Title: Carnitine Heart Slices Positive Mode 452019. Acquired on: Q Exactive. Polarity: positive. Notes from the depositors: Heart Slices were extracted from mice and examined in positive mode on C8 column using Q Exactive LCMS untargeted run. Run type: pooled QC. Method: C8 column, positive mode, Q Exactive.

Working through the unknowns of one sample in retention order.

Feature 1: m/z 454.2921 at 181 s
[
313.273:10000
85.029:5264 C4H5O2+
62.061:2842 C2H8NO+
57.071:2400 C4H9+
71.086:1890 C5H11+
314.277:1744
184.073:1232 C5H15NO4P+
95.086:1006 C7H11+
81.070:1005 C6H9+
282.279:962 C18H36NO+
60.082:820 C3H10N+
85.102:783 C6H13+
83.086:673 C6H11+
67.055:648 C5H7+
436.280:623
155.010:613 C3H8O5P+
98.984:601 H4O4P+
57.034:589 C3H5O+
393.240:584 C19H38O6P+ loss of C2H7NO
86.097:558 C5H12N+
69.070:532 C5H9+
125.000:360
]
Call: The ion is C21H45NO7P+. Confidence 1.00.

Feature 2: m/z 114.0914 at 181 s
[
114.092:10000 C6H12NO+ (precursor)
89.002:1765
69.034:1085 C4H5O+ loss of C2H7N
79.055:900 C6H7+ loss of H2O + NH3
90.001:798
69.071:742 C5H9+ loss of CH3NO
96.081:613 C6H10N+ loss of H2O
70.066:397 C4H8N+ loss of C2H4O
98.008:384
68.050:263 C4H6N+ loss of C2H6O
91.001:257
101.011:217
97.065:216 C6H9O+ loss of NH3
79.997:208
70.029:191 C3H4NO+ loss of C3H8
55.055:135 C4H7+ loss of C2H5NO
86.060:134 C4H8NO+ loss of C2H4
67.055:126 C5H7+ loss of CH5NO
99.007:123
72.938:121
71.050:119 C4H7O+ loss of C2H5N
112.051:110
]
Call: Ion C6H12NO+, likely [M+H]+ of C6H11NO; structure open. Confidence 0.72.
Candidates, with the chance of each: Caprolactam, OC1=NCCCCC1 as [M+H]+: 43%; Aminocaproic acid, NCCCCCC(=O)O as [M+H-H2O]+: 5%; something else: 52%

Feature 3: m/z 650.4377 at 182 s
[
184.073:10000 C5H15NO4P+
86.097:3135 C5H12N+
125.000:1968 C2H6O4P+
60.081:660 C3H10N+
185.077:511
650.441:338 C33H65NO9P+ (precursor)
98.984:286
71.074:284
104.107:254
]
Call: Probably PC 25:1;O, C33H65NO9P, as [M]+. Confidence 0.70.

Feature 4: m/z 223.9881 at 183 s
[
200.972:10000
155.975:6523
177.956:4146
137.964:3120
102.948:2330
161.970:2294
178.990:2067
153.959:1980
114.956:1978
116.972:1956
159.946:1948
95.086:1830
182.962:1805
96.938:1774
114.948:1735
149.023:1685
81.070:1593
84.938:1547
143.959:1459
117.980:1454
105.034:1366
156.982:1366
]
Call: Reads as inorganic or metal-containing ion. Confidence 0.65.

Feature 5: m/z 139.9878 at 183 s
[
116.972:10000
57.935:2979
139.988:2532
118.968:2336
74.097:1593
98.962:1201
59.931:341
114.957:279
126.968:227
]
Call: Reads as inorganic or metal-containing ion. Confidence 0.80.

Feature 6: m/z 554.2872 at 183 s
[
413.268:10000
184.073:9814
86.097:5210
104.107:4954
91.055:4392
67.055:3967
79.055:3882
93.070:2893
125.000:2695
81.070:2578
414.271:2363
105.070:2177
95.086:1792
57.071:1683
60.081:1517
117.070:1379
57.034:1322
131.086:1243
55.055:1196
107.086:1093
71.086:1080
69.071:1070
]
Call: Ranked ion formulas (unconfirmed): C28H45NO8P+ 0.42. Small ions: 131.086 C10H11+, 117.070 C9H9+, 107.086 C8H11+, 105.070 C8H9+, 104.107 C5H14NO+, 95.086 C7H11+, 93.070 C7H9+, 91.055 C7H7+, 86.097 C5H12N+, 81.070 C6H9+, 79.055 C6H7+, 71.086 C5H11+, 69.071 C5H9+, 67.055 C5H7+, 60.081 C3H10N+, 57.071 C4H9+, 57.034 C3H5O+, 55.055 C4H7+. Possible markers: 104.107 (choline), 91.055 (benzyl or tropylium).

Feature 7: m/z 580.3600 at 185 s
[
184.073:10000 C5H15NO4P+
86.097:3728 C5H12N+
125.000:2281 C2H6O4P+
580.361:1053 C28H55NO9P+ (precursor)
60.081:723 C3H10N+
439.346:713
441.320:646
185.077:508
71.050:403 C4H7O+
57.071:400 C4H9+
104.107:384
98.984:330
71.086:299
142.026:281
71.074:277
95.086:276
81.070:230
67.055:201
]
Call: Best ion formula, uncertain: C28H55NO9P+. Confidence 0.81.

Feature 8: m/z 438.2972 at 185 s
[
184.073:10000 C5H15NO4P+
266.284:8506 C18H36N+
438.297:6553 C21H45NO6P+ (precursor)
86.097:4614 C5H12N+
284.294:4185 C18H38NO+
125.000:2712 C2H6O4P+
57.071:2607 C4H9+
420.286:2563
84.081:2090 C5H10N+
81.070:2029 C6H9+
67.055:2008 C5H7+
71.086:1925 C5H11+
89.060:1877
69.070:1815 C5H9+
95.086:1556 C7H11+
55.055:1544 C4H7+
267.288:1433
83.086:1350 C6H11+
98.985:1294 H4O4P+
155.010:1272 C3H8O5P+
71.050:1252 C4H7O+
93.070:1138 C7H9+
]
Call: Ion C21H45NO6P+, likely [M+H]+ of C21H44NO6P; structure open. Confidence 0.78.

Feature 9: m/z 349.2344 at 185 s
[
349.234:10000 C19H34NaO4+ (precursor)
347.219:1429
81.070:734 C6H9+
67.055:616 C5H7+
91.055:606 C7H7+
95.086:600 C7H11+
57.071:575 C4H9+
93.070:557 C7H9+
71.086:498 C5H11+
79.055:472 C6H7+
69.070:471 C5H9+
89.060:407
105.070:384 C8H9+
107.086:374 C8H11+
109.101:359 C8H13+
119.086:351 C9H11+
151.096:331 C6H15O4+
121.101:316 C9H13+
55.055:277 C4H7+
131.086:269 C10H11+
83.086:249 C6H11+
133.101:218 C10H13+
]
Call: Ion C19H34NaO4+, likely [M+Na]+ of C19H34O4; structure open. Confidence 0.95.

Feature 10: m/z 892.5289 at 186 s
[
184.073:10000
86.097:4812 C5H12N+
125.000:2410
833.456:725
71.074:649
185.077:602
104.107:561 C5H14NO+
709.463:490
98.985:434
892.528:431 C46H80NNaO12P+ (precursor)
834.461:280
87.100:272
710.466:217
146.982:208
91.055:201
]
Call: Best ion formula, uncertain: C46H80NNaO12P+. This ion alone may not settle the call. Confidence 0.73.

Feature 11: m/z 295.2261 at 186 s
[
277.216:10000
67.055:9561 C5H7+
81.070:8159 C6H9+
95.086:6660 C7H11+
93.070:5229 C7H9+
69.070:4312 C5H9+
79.055:4309 C6H7+
71.086:3708 C5H11+
81.034:3684 C5H5O+
179.143:3496 C12H19O+
107.086:3347 C8H11+
91.055:3215 C7H7+
55.055:3203 C4H7+
109.101:2957 C8H13+
95.049:2888 C6H7O+
151.112:2656 C10H15O+
105.070:2512 C8H9+
83.086:2498 C6H11+
135.117:2389 C10H15+
121.102:2332 C9H13+
99.081:1964 C6H11O+
278.219:1940
]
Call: The ion is C18H31O3+. Confidence 1.00.

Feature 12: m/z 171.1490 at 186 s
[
171.149:10000 C9H19N2O+ (precursor)
72.045:7978 C3H6NO+ loss of C6H13N
89.071:7646 C3H9N2O+ loss of C6H10
93.058:4077 C6H7N+•
92.050:2846 C6H6N+ loss of C3H13NO
83.086:2526 C6H11+ loss of C3H8N2O
55.055:1904 C4H7+
69.070:384 C5H9+
128.951:372
67.055:365 C5H7+
81.070:360 C6H9+ loss of C3H10N2O
57.071:304
73.048:289
125.096:272
109.101:255
153.070:253
94.061:231
97.065:230
90.075:224
143.085:210
]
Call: Ion C9H19N2O+, likely [M+H]+ of C9H18N2O; structure open. Confidence 0.89.
Candidates for C9H18N2O [M+H]+, with the chance of each: 3-Cyclohexyl-1,1-dimethylurea, CN(C)C(=O)NC1CCCCC1: 35%; something else: 65%

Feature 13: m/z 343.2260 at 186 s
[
341.305:10000
57.071:5361 C4H9+
71.086:3623 C5H11+
67.055:2607 C5H7+
81.070:2438 C6H9+
95.086:2246 C7H11+
69.070:1646 C5H9+
85.102:1604 C6H13+
55.055:1508 C4H7+
91.055:1488 C7H7+
93.070:1436 C7H9+
109.101:1411 C8H13+
79.055:1361 C6H7+
240.232:1355
57.034:1245 C3H5O+
83.086:1161 C6H11+
105.070:1099 C8H9+
97.102:1025 C7H13+
117.070:936 C9H9+
343.226:922 C22H31O3+ (precursor)
131.086:914 C10H11+
143.085:800 C11H11+
]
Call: The ion is C22H31O3+. Confidence 0.92.

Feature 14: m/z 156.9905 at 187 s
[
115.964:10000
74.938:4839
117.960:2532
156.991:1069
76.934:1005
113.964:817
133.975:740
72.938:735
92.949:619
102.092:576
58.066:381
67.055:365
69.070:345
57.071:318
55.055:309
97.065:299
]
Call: Reads as inorganic or metal-containing ion. This scan alone may not settle the call. Confidence 0.78.

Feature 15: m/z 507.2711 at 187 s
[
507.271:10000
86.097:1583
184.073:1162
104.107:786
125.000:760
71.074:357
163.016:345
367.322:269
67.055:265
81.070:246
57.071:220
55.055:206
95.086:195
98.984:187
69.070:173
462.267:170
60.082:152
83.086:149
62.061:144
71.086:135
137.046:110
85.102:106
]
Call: Small ions: 104.107 C5H14NO+, 95.086 C7H11+, 86.097 C5H12N+, 85.102 C6H13+, 83.086 C6H11+, 81.070 C6H9+, 71.086 C5H11+, 69.070 C5H9+, 67.055 C5H7+, 62.061 C2H8NO+, 60.082 C3H10N+, 57.071 C4H9+, 55.055 C4H7+. Possible markers: 104.107 (choline).

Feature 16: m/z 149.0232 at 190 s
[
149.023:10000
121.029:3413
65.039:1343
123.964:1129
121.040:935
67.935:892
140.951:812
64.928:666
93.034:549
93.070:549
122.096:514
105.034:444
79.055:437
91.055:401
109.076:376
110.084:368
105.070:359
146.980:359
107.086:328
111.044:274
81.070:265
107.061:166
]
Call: The ion is C8H5O3+. Possibly formed in the source.

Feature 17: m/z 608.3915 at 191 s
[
184.073:10000 C5H15NO4P+
86.097:3376 C5H12N+
125.000:2236 C2H6O4P+
608.392:807 C30H59NO9P+ (precursor)
60.082:643 C3H10N+
185.077:499
71.074:323
98.984:274
104.107:269
467.332:255
57.071:234
]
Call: Tentatively the lipid PC 22:1;O (C30H58NO9P, [M+H]+). Confidence 0.72.

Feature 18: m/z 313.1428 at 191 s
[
91.055:10000 C7H7+
268.096:6611
149.023:3186 C8H5O3+
57.071:1704 C4H9+
81.070:1199 C6H9+
95.086:1171 C7H11+
71.086:1051 C5H11+
212.107:964
67.055:944 C5H7+
69.071:818 C5H9+
286.107:723
92.058:674
83.086:650 C6H11+
109.101:641 C8H13+
269.099:508
55.055:487 C4H7+
184.112:481
85.102:460 C6H13+
105.070:454 C8H9+
93.070:395
149.096:388
311.318:378
]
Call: [M+H]+ of C19H20O4; probably Benzyl butyl phthalate, CCCCOC(=O)c1ccccc1C(=O)OCc1ccccc1 or a near isomer. Likely class: Benzene and substituted derivatives. Confidence 0.71.
Candidates for C19H20O4 [M+H]+, with the chance of each: Benzyl butyl phthalate, CCCCOC(=O)c1ccccc1C(=O)OCc1ccccc1: 35%; something else: 65%

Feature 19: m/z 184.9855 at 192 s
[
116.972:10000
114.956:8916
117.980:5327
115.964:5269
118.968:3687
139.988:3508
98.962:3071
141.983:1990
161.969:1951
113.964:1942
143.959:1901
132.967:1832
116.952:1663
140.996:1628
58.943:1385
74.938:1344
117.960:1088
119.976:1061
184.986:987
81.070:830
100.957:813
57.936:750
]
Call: Reads as inorganic or metal-containing ion. Confidence 0.80.

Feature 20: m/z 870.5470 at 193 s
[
184.073:10000 C5H15NO4P+
86.097:3523 C5H12N+
125.000:2457 C2H6O4P+
185.077:459
104.107:436 C5H14NO+
71.074:430
98.984:425 H4O4P+
]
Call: Best ion formula, uncertain: C46H81NO12P+. Confidence 0.76.
Candidates, with the chance of each: CCCCCC(O)C=CC1C(=O)CC(O)C1CCCCCCC(=O)OC(COC(=O)CCCCCCCCc1oc(CCC)c(C)c1C)COP(=O)(O)OCC[N+](C)(C)C as [M+H]+: 15%; CCCCCC(O)C=CC1C(=O)CC(O)C1CCCCCCC(=O)OCC(COP(=O)(O)OCC[N+](C)(C)C)OC(=O)CCCCCCCCc1oc(CCC)c(C)c1C as [M+H]+: 8%; CCC=CCC(C=CC1C2CC(OO2)C1CC=CCCCC(=O)OC(COC(=O)CCCCCCCC=CCCCCCCCC)COP(=O)([O-])OCC[N+](C)(C)C)OO as [M+H]+: 3%; something else: 74%

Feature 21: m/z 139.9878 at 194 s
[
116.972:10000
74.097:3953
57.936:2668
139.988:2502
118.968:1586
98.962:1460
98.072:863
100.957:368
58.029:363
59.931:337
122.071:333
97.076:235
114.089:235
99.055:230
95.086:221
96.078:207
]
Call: Reads as inorganic or metal-containing ion. Confidence 0.80.

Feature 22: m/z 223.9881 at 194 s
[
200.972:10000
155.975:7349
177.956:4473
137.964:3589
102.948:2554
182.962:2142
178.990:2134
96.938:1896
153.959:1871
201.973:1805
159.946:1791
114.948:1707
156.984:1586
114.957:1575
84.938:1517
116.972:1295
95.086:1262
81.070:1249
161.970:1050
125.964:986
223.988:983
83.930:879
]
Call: Reads as inorganic or metal-containing ion. Confidence 0.80.
